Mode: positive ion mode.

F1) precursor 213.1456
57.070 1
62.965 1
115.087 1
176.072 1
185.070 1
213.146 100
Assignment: Ion formula probably C10H22NaO3+. Another ion of the same compound would help confirm this. Elutes at 43.9 min.

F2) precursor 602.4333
57.071 12 C4H9+
69.070 8 C5H9+
71.086 11 C5H11+
85.102 10 C6H13+
86.097 29 C5H12N+
95.086 5 C7H11+
123.117 7 C9H15+
170.096 6 C12H12N+
171.104 5
174.091 15 C11H12NO+
234.058 6 C12H12NO2S+
319.146 9
336.173 100 C17H26N3O2S+
337.176 8
602.433 6 precursor
Assignment: C35H60N3O3S+; most likely C35H59N3O3S as [M+H]+. No structure assigned. Likely class: Naphthalenes. (p = 0.89). Elutes at 44.3 min.
Possible structures for C35H59N3O3S [M+H]+ (probability): CCCCCCCCCCCCCCCCCC(=O)NCCCCCNS(=O)(=O)c1cccc2c(N(C)C)cccc12 (in silico) (0.21); something else (0.79)

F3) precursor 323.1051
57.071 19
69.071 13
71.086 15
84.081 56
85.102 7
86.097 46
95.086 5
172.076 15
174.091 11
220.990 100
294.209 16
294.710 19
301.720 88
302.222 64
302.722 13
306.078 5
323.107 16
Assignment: Small ions: 86.097 C5H12N+, 85.102 C6H13+, 84.081 C5H10N+, 71.086 C5H11+. Elutes at 44.4 min.

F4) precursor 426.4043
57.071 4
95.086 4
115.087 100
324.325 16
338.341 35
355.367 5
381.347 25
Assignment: Tentative formulas, best first: C25H52N3O2+ (score 0.25, explains 88%). Losses from the precursor: C2H7N to 381.347. Small ions: 115.087 C5H11N2O+. Elutes at 44.2 min.

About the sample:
Run type: blank
Method: carboxylic derivatization
Data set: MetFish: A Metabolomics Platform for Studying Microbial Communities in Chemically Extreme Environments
